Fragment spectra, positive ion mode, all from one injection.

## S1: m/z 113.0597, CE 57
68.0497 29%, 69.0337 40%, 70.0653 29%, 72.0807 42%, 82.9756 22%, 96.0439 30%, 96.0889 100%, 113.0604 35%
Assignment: Low-mass fragments fit 69.0337 C4H5O+, 68.0497 C4H6N+. Formula: undetermined. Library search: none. The spectrum may be mixed. tR 1.0 min.

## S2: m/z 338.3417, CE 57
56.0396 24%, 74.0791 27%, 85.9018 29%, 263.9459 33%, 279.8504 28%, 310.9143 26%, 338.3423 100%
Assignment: Composition C22H44NO+; not identified further. This scan alone may not settle the call. Much of the strong signal is not assigned to this ion. tR 0.9 min.

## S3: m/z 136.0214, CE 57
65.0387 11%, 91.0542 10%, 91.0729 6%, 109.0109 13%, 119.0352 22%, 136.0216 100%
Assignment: Composition C7H6NS+; not identified further. The spectrum may be mixed. tR 1.0 min.

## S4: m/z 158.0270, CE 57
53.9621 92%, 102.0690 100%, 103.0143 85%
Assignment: Ion formula probably C6H8NO2S+. Much of the strong signal is not assigned to this ion. tR 0.5 min.

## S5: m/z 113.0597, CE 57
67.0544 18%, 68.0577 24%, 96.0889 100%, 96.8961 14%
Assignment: Composition C6H9O2+; not identified further. This scan alone may not settle the call. Much of the strong signal is not assigned to this ion. The spectrum may be mixed. tR 1.1 min.

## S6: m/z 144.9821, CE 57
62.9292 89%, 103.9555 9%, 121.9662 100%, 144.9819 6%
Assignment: Reads as inorganic or metal-containing ion. tR 1.1 min.

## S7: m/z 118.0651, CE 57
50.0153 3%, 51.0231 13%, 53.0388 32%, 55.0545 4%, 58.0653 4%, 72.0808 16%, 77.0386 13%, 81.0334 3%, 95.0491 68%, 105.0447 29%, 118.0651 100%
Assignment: Composition C8H8N+; not identified further. tR 1.1 min.

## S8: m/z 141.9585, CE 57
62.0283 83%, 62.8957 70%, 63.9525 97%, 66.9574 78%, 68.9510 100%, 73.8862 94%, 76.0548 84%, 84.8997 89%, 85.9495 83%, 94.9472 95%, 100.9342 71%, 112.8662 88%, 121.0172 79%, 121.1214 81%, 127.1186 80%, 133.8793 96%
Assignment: Reads as inorganic or metal-containing ion. tR 1.0 min.

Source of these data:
MS platform: Thermo Q Exactive HF hybrid Orbitrap
Sample metadata: run type: blank
Title: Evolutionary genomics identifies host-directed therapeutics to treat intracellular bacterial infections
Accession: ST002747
